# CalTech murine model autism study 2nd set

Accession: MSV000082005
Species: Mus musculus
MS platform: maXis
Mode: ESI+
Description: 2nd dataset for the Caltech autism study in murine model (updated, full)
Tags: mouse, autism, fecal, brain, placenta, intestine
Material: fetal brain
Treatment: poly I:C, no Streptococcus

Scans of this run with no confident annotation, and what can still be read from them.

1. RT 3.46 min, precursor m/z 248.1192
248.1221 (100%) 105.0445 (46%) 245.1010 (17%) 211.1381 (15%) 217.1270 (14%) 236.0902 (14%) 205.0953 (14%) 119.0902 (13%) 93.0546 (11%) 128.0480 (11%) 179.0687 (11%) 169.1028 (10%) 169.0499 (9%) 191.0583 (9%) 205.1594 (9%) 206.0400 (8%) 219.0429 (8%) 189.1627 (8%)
Tentative composition C16H14N3+.

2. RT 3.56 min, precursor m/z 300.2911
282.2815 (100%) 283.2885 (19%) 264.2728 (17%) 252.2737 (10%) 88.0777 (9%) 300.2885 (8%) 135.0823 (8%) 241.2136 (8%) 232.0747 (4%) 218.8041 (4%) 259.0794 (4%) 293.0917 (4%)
C18H38NO2+; most likely C18H37NO2 as [M+H]+. No structure assigned. Confidence 0.81.
Peak formulas, by exact mass: m/z 300.2885 C18H38NO2+ (precursor); m/z 282.2815 C18H36NO+; m/z 264.2728 C18H34N+; m/z 88.0777 C4H10NO+

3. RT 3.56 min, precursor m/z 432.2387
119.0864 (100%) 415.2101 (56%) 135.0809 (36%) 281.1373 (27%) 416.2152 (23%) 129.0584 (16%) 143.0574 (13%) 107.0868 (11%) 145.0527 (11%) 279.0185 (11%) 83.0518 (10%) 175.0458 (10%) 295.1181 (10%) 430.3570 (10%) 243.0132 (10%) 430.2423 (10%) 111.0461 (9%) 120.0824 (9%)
Tentative composition C24H34NO6+. Confidence 0.79.
Peak formulas, by exact mass: m/z 415.2101 C24H31O6+; m/z 295.1181 C15H19O6+; m/z 281.1373 C15H21O5+; m/z 135.0809 C9H11O+; m/z 120.0824 C8H10N+; m/z 119.0864 C9H11+; m/z 111.0461 C6H7O2+; m/z 107.0868 C8H11+

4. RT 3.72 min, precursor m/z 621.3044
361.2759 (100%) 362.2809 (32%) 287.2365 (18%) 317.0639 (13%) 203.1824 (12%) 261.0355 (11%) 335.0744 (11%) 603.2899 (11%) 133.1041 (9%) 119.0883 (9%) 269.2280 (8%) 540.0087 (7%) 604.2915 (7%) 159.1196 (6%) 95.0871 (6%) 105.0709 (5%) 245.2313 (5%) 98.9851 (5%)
Probably LPI 20:4, C29H49O12P, as [M+H]+. Confidence 0.86.
Peak formulas, by exact mass: m/z 603.2899 C29H48O11P+; m/z 361.2759 C23H37O3+; m/z 287.2365 C20H31O+; m/z 269.2280 C20H29+; m/z 203.1824 C15H23+; m/z 159.1196 C12H15+; m/z 105.0709 C8H9+; m/z 98.9851 H4O4P+; m/z 95.0871 C7H11+

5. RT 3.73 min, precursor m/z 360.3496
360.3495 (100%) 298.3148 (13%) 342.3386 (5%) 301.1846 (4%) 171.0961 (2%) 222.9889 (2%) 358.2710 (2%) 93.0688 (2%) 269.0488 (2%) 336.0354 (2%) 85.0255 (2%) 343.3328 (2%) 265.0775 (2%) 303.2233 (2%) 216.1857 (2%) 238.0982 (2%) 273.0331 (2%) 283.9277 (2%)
Tentative composition C21H46NO3+.

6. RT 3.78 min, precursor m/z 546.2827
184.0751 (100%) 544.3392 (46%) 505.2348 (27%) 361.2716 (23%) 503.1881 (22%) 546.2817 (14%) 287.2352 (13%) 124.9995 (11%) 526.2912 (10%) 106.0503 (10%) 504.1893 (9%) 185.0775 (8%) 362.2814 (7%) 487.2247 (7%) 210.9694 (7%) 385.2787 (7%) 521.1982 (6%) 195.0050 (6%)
A weak lead: PS 20:2, C26H46NO10P, [M+H-H2O]+. Confidence 0.57.
Peak formulas, by exact mass: m/z 546.2817 C26H45NO9P+ (precursor); m/z 385.2787 C25H37O3+; m/z 362.2814 C19H41NO3P+; m/z 195.0050 C5H8O6P+; m/z 124.9995 C2H6O4P+; m/z 106.0503 C3H8NO3+

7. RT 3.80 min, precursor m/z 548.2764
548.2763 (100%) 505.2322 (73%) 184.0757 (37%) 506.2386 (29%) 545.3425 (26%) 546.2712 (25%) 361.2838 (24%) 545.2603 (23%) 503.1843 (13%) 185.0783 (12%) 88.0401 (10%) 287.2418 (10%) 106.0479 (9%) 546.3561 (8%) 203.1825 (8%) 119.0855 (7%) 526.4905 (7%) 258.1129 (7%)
Probably LPE 22:6, C27H44NO7P, as [M+Na]+. Another ion of the same compound would help confirm this. Confidence 0.75.
Peak formulas, by exact mass: m/z 548.2763 C27H44NNaO7P+ (precursor); m/z 505.2322 C25H39NaO7P+; m/z 287.2418 C20H31O+; m/z 203.1825 C15H23+; m/z 88.0401 C3H6NO2+

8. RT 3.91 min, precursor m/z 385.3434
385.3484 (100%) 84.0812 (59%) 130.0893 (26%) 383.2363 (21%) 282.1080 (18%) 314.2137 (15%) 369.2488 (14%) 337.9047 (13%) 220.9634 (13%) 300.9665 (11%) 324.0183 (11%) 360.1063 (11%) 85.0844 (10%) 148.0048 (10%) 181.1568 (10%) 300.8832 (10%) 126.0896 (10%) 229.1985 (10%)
Tentative composition C22H45N2O3+. A better scan would help confirm this. Much of the strong signal is not assigned to this ion.

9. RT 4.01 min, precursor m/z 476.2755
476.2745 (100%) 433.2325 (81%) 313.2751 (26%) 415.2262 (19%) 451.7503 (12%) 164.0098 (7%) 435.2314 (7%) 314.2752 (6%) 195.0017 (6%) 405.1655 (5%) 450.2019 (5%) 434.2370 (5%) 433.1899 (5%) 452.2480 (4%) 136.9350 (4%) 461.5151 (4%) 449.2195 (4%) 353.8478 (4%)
A weak lead: LPE 16:0, C21H44NO7P, [M+Na]+. Confidence 0.65.
Peak formulas, by exact mass: m/z 476.2745 C21H44NNaO7P+ (precursor); m/z 433.2325 C19H39NaO7P+; m/z 415.2262 C19H37NaO6P+; m/z 313.2751 C19H37O3+

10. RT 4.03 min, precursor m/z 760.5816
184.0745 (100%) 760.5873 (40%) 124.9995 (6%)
C42H83NO8P+; most likely C42H82NO8P as [M+H]+. No structure assigned. Likely class: Glycerophospholipids. Confidence 0.94.
Peak formulas, by exact mass: m/z 760.5873 C42H83NO8P+ (precursor); m/z 184.0745 C5H15NO4P+; m/z 124.9995 C2H6O4P+

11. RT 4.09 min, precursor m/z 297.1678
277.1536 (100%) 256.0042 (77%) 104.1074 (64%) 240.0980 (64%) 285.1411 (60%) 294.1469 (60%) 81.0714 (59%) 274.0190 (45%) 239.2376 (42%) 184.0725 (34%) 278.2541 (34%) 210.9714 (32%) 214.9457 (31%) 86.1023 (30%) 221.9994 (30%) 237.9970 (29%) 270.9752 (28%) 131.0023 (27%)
By mass alone: 104.1074 C5H14NO+, 81.0714 C6H9+. Possible markers: 104.1074 (choline). No confident formula. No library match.

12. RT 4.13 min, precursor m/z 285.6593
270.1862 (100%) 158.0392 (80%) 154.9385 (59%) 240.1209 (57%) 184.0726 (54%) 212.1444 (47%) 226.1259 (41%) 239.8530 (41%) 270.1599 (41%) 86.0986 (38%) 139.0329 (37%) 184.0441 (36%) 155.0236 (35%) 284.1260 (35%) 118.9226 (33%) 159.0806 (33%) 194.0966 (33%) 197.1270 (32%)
No confident formula. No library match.

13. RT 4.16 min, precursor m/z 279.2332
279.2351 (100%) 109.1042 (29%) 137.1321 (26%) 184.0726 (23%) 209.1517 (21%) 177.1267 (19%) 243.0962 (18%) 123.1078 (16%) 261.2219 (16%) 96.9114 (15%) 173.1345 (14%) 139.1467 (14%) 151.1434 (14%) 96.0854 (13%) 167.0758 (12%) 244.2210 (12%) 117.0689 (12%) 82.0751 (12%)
Precursor loses H2O to 261.2219. No confident formula. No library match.

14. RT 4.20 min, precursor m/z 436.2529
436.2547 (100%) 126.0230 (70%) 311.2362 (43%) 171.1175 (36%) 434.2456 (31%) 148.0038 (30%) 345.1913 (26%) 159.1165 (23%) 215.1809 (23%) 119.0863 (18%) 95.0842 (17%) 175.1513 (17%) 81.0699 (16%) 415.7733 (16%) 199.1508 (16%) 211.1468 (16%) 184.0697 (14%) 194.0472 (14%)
Tentative composition C24H38NO4S+. Confidence 0.71.
Peak formulas, by exact mass: m/z 436.2547 C24H38NO4S+ (precursor); m/z 345.1913 C21H29O2S+; m/z 311.2362 C22H31O+; m/z 215.1809 C16H23+; m/z 175.1513 C10H23S+; m/z 171.1175 C13H15+; m/z 159.1165 C12H15+; m/z 126.0230 C2H8NO3S+; m/z 119.0863 C9H11+; m/z 95.0842 C7H11+; m/z 81.0699 C6H9+

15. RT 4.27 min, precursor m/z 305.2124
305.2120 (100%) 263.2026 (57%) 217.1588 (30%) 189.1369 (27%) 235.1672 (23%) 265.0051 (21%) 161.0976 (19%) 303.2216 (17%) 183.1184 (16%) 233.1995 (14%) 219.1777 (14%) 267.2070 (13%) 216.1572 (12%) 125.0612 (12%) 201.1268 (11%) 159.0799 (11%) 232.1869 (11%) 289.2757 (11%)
Tentative composition C19H29O3+.

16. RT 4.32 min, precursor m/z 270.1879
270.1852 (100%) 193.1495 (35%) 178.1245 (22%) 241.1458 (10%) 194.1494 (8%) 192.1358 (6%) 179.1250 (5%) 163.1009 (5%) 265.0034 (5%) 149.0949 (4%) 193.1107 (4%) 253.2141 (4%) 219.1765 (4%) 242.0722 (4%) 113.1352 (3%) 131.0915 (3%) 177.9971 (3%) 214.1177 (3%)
Tentative composition C18H24NO+. A better scan would help confirm this. Confidence 0.79.
Peak formulas, by exact mass: m/z 270.1852 C18H24NO+ (precursor); m/z 178.1245 C11H16NO+

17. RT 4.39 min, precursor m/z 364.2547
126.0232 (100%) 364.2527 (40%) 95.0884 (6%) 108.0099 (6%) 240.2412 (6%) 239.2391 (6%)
[M+H]+ of C18H37NO4S; probably Tau-C16:0, CCCCCCCCCCCCCCCC(=O)NCCS(=O)(=O)O or a near isomer. Likely class: Fatty Acyls. Confidence 0.75.
Ranked candidates for C18H37NO4S [M+H]+: Tau-C16:0, CCCCCCCCCCCCCCCC(=O)NCCS(=O)(=O)O, p=42%; other, p=58%
Peak formulas, by exact mass: m/z 364.2527 C18H38NO4S+ (precursor); m/z 239.2391 C16H31O+; m/z 126.0232 C2H8NO3S+

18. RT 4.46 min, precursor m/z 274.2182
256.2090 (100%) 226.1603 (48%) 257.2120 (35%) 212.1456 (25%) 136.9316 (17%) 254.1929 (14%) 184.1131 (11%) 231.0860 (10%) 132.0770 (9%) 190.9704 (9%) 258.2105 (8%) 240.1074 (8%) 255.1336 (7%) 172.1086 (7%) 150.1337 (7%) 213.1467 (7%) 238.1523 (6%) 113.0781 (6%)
Tentative composition C18H28NO+. Confidence 0.59.
Peak formulas, by exact mass: m/z 256.2090 C18H26N+; m/z 226.1603 C16H20N+; m/z 212.1456 C15H18N+

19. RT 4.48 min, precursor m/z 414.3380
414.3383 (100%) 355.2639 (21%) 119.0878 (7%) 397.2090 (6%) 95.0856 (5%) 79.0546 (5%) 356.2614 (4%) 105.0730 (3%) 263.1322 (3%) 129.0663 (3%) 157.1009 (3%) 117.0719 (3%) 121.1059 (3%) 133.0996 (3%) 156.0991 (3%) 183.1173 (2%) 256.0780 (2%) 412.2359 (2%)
Tentative composition C27H44NO2+. Confidence 0.59.
Peak formulas, by exact mass: m/z 356.2614 C23H34NO2+; m/z 355.2639 C24H35O2+; m/z 183.1173 C14H15+; m/z 157.1009 C12H13+; m/z 119.0878 C9H11+; m/z 117.0719 C9H9+; m/z 95.0856 C7H11+; m/z 79.0546 C6H7+

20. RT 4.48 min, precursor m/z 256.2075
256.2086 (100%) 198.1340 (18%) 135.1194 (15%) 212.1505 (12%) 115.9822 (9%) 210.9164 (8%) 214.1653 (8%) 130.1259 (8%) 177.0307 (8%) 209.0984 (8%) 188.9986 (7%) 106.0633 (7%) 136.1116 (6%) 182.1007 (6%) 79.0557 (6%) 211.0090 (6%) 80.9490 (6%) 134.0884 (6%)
Tentative composition C18H26N+. Another ion of the same compound would help confirm this.

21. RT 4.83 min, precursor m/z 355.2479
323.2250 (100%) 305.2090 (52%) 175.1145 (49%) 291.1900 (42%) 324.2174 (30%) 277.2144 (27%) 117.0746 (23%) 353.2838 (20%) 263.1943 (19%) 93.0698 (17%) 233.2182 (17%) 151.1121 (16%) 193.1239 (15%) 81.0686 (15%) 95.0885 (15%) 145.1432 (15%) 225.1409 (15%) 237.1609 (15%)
Tentative composition C20H35O5+.

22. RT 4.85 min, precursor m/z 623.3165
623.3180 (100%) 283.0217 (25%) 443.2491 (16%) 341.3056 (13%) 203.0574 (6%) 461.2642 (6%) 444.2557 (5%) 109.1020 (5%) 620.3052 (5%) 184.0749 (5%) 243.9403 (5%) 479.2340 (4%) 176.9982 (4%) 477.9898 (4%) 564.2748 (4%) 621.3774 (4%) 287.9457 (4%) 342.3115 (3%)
Tentative composition C27H53NaO12P+. A better scan would help confirm this.

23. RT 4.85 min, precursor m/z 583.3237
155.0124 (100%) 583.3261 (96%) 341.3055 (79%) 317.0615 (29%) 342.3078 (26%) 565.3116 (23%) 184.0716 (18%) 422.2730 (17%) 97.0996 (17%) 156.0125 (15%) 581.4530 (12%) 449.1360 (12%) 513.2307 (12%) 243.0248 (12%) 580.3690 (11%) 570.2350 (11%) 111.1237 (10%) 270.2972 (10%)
Precursor loses H2O to 565.3116. Formula candidates: C29H47N2O10+ 0.17. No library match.

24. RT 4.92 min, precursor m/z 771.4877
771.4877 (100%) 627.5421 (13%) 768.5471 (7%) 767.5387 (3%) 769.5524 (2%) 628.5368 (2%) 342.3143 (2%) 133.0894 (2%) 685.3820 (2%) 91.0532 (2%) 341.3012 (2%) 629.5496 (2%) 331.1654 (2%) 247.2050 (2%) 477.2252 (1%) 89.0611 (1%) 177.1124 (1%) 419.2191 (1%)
Tentative composition C39H72NaO13+. Another ion of the same compound would help confirm this.

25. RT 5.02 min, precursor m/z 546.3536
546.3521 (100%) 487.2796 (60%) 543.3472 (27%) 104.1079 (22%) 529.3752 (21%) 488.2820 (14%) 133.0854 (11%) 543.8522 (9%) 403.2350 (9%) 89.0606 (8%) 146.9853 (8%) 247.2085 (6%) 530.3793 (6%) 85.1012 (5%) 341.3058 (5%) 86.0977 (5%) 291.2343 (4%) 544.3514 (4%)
A weak lead: LPC 18:0, C26H54NO7P, [M+Na]+. Confidence 0.67.
Peak formulas, by exact mass: m/z 546.3521 C26H54NNaO7P+ (precursor); m/z 487.2796 C23H45NaO7P+; m/z 341.3058 C21H41O3+; m/z 247.2085 C17H27O+; m/z 146.9853 C4H4O4P+; m/z 104.1079 C5H14NO+; m/z 86.0977 C5H12N+; m/z 85.1012 C6H13+
